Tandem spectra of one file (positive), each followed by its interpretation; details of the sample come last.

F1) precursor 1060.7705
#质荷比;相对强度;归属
89.0596;7;C4H9O2+
199.1693;12;C12H23O2+
227.2009;100;C14H27O2+
228.2048;5;
255.2319;11;C16H31O2+
Interpretation: C54H110NO18+; most likely C54H106O18 as [M+NH4]+. No structure assigned. tR 9.2 min.
Structure candidates for C54H106O18 [M+NH4]+, most likely first: 0.12 CCCCCCCCCCCC(=O)OCCOCCOCCOCCOCCOCCOCCOCCOCCOCCOCCOCCOCCOCCOCCOC(=O)CCCCCCCCCCC (in silico) | 0.05 CCCCCCCCCCCCCC(=O)OCCOCCOCCOCCOCCOCCOCCOCCOCCOCCOCCOCCOCCOCCOCCOC(=O)CCCCCCCCC (in silico) | 0.83 not listed

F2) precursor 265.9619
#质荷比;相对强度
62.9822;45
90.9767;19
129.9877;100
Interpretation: Likely inorganic or metal-containing ion. tR 9.2 min.

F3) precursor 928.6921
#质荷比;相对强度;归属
199.1693;14;C12H23O2+
227.2009;100;C14H27O2+
228.2044;5;
255.2320;11;C16H31O2+
Interpretation: [M+NH4]+ of C48H94O15; a weak lead is CCCCCCCCCCCC(=O)OCCOCCOCCOCCOCCOCCOCCOCCOCCOCCOCCOCCOC(=O)CCCCCCCCCCC or something close to it. Likely class: Glycerolipids. tR 9.3 min.
Structure candidates for C48H94O15 [M+NH4]+, most likely first: 0.54 CCCCCCCCCCCC(=O)OCCOCCOCCOCCOCCOCCOCCOCCOCCOCCOCCOCCOC(=O)CCCCCCCCCCC | 0.05 CCCCCCCCCCCCCC(=O)OCCOCCOCCOCCOCCOCCOCCOCCOCCOCCOCCOCCOC(=O)CCCCCCCCC (in silico) | 0.41 not listed

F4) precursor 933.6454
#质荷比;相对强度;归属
57.0340;26;C3H5O+
59.0497;100;C3H7O+
79.0545;8;C6H7+
81.0701;11;C6H9+
87.0441;30;C4H7O2+
89.0598;16;C4H9O2+
91.0542;8;C7H7+
115.0751;11;C6H11O2+
117.0910;30;C6H13O2+
133.0861;7;
Interpretation: [M+Na]+ of C48H94O15; a weak lead is CCCCCCCCCCCC(=O)OCCOCCOCCOCCOCCOCCOCCOCCOCCOCCOCCOCCOC(=O)CCCCCCCCCCC or something close to it. This scan alone may not settle the call. tR 9.3 min.
Structure candidates for C48H94O15 [M+Na]+, most likely first: 0.59 CCCCCCCCCCCC(=O)OCCOCCOCCOCCOCCOCCOCCOCCOCCOCCOCCOCCOC(=O)CCCCCCCCCCC | 0.41 not listed

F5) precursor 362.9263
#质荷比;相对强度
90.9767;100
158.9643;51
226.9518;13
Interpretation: Reads as salt cluster ion (C5H5O10Na6+). tR 9.3 min.

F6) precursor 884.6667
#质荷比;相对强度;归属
59.0497;7;C3H7O+
89.0598;4;C4H9O2+
171.1384;9;C10H19O2+
199.1694;26;C12H23O2+
227.2010;100;C14H27O2+
228.2045;4;
255.2321;23;C16H31O2+
283.2632;9;C18H35O2+
Interpretation: C46H94NO14+; most likely C46H90O14 as [M+NH4]+. No structure assigned. tR 9.3 min.
Structure candidates for C46H90O14 [M+NH4]+, most likely first: 0.30 CCCCCCCCCCCC(=O)OCCOCCOCCOCCOCCOCCOCCOCCOCCOCCOCCOC(=O)CCCCCCCCCCC | 0.08 CCCCCCCCCCCCCC(=O)OCCOCCOCCOCCOCCOCCOCCOCCOCCOCCOCCOC(=O)CCCCCCCCC (in silico) | 0.62 not listed

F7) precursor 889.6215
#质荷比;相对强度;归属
57.0342;14;C3H5O+
59.0496;100;C3H7O+
89.0598;10;C4H9O2+
101.0599;15;C5H9O2+
115.0753;12;C6H11O2+
117.0911;25;C6H13O2+
133.0858;12;
169.0091;9;
175.1325;8;C9H19O3+
889.6129;9;precursor
Interpretation: [M+Na]+ of C46H90O14; a weak lead is CCCCCCCCCCCC(=O)OCCOCCOCCOCCOCCOCCOCCOCCOCCOCCOCCOC(=O)CCCCCCCCCCC or something close to it. Likely class: Glycerolipids. This scan alone may not settle the call. tR 9.3 min.
Structure candidates for C46H90O14 [M+Na]+, most likely first: 0.62 CCCCCCCCCCCC(=O)OCCOCCOCCOCCOCCOCCOCCOCCOCCOCCOCCOC(=O)CCCCCCCCCCC | 0.38 not listed

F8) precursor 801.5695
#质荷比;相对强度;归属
57.0341;20;C3H5O+
59.0496;100;C3H7O+
81.0315;5;C3H6NaO+
87.0445;6;C4H7O2+
99.0804;5;C6H11O+
101.0597;20;C5H9O2+
117.0912;15;C6H13O2+
227.2011;5;C14H27O2+
228.2040;6;
801.5714;97;precursor
Interpretation: C42H82NaO12+; most likely C42H82O12 as [M+Na]+. No structure assigned. This ion alone may not settle the call. tR 9.3 min.

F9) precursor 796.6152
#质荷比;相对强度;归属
59.0496;18;C3H7O+
117.0910;5;C6H13O2+
171.1381;7;C10H19O2+
199.1693;19;C12H23O2+
227.2009;100;C14H27O2+
228.2048;5;
255.2319;18;C16H31O2+
283.2634;5;C18H35O2+
Interpretation: [M+NH4]+ of C42H82O12; a weak lead is CCCCCCCCCCCC(=O)OCCOCCOCCOCCOCCOCCOCCOCCOCCOC(=O)CCCCCCCCCCC or something close to it. This scan alone may not settle the call. tR 9.4 min.
Structure candidates for C42H82O12 [M+NH4]+, most likely first: 0.52 CCCCCCCCCCCC(=O)OCCOCCOCCOCCOCCOCCOCCOCCOCCOC(=O)CCCCCCCCCCC | 0.03 CCCCCCCCCCCCCC(=O)OCCOCCOCCOCCOCCOCCOCCOCCOCCOC(=O)CCCCCCCCC (in silico) | 0.45 not listed

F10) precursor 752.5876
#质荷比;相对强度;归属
59.0496;5;C3H7O+
199.1693;12;C12H23O2+
227.2008;100;C14H27O2+
228.2041;5;
255.2319;12;C16H31O2+
Interpretation: [M+NH4]+ of C40H78O11; a weak lead is CCCCCCCCCCCC(=O)OCCOCCOCCOCCOCCOCCOCCOCCOC(=O)CCCCCCCCCCC or something close to it. Likely class: Glycerolipids. tR 9.4 min.
Structure candidates for C40H78O11 [M+NH4]+, most likely first: 0.52 CCCCCCCCCCCC(=O)OCCOCCOCCOCCOCCOCCOCCOCCOC(=O)CCCCCCCCCCC | 0.06 CCCCCCCCCCCCCC(=O)OCCOCCOCCOCCOCCOCCOCCOCCOC(=O)CCCCCCCCC (in silico) | 0.42 not listed

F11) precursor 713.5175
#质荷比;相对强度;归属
57.0339;5;C3H5O+
59.0496;20;C3H7O+
73.0652;1;C4H9O+
81.0313;1;C3H6NaO+
87.0443;3;C4H7O2+
99.0803;1;C6H11O+
115.0753;1;C6H11O2+
117.0912;6;C6H13O2+
513.3422;4;C26H50NaO8+
713.5185;100;precursor
Interpretation: [M+Na]+ of C38H74O10; a weak lead is CCCCCCCCCCCC(=O)OCCOCCOCCOCCOCCOCCOCCOC(=O)CCCCCCCCCCC or something close to it. This ion alone may not settle the call. tR 9.4 min.

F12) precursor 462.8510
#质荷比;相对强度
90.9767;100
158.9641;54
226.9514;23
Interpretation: Reads as salt cluster ion (C4H8O10Cl2Na6K+). tR 9.4 min.

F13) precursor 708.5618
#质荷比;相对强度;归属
57.0341;12;C3H5O+
59.0496;51;C3H7O+
81.0315;4;
87.0444;4;C4H7O2+
117.0911;11;C6H13O2+
171.1380;100;C10H19O2+
199.1692;10;C12H23O2+
227.2009;50;C14H27O2+
255.2315;9;C16H31O2+
283.2629;96;C18H35O2+
Interpretation: C38H78NO10+; most likely C38H74O10 as [M+NH4]+. No structure assigned. tR 9.4 min.
Structure candidates for C38H74O10 [M+NH4]+, most likely first: 0.30 CCCCCCCCCCCC(=O)OCCOCCOCCOCCOCCOCCOCCOC(=O)CCCCCCCCCCC | 0.27 CCCCCCCCCCCCCCCC(=O)OCCOCCOCCOCCOCCOCCOCCOC(=O)CCCCCCC | 0.43 not listed

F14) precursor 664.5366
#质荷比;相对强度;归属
59.0496;33;C3H7O+
171.1382;36;C10H19O2+
199.1697;14;C12H23O2+
227.2010;100;C14H27O2+
228.2034;8;
255.2307;13;C16H31O2+
283.2634;27;C18H35O2+
Interpretation: [M+NH4]+ of C36H70O9; a weak lead is CCCCCCCCCCCCCCCC(=O)OCCOCCOCCOCCOCCOCCOC(=O)CCCCCCC or something close to it. tR 9.5 min.
Structure candidates for C36H70O9 [M+NH4]+, most likely first: 0.29 CCCCCCCCCCCCCCCC(=O)OCCOCCOCCOCCOCCOCCOC(=O)CCCCCCC | 0.28 CCCCCCCCCCCC(=O)OCCOCCOCCOCCOCCOCCOC(=O)CCCCCCCCCCC | 0.04 CCCCCCCCCCCCCC(=O)OCCOCCOCCOCCOCCOCCOC(=O)CCCCCCCCC (in silico) | 0.39 not listed

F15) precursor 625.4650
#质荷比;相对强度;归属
59.0497;17;C3H7O+
68.0930;2;
115.0756;2;C6H11O2+
122.8489;2;
208.1132;2;
277.8023;2;
625.4653;100;precursor
Interpretation: [M+Na]+ of C34H66O8; a weak lead is CCCCCCCCCCCCCCCC(=O)OCCOCCOCCOCCOCCOC(=O)CCCCCCC or something close to it. Likely class: Fatty Acyls. This ion alone may not settle the call. tR 9.5 min.

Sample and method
Organism or sample type: Homo sapiens
Instrument: Q Exactive
Study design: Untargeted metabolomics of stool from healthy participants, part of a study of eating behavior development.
Material: stool
Extract: ethanol-water (9:1)
Clinical group: healthy
Method: C18 RP-UHPLC, Q Exactive, positive mode
Dataset: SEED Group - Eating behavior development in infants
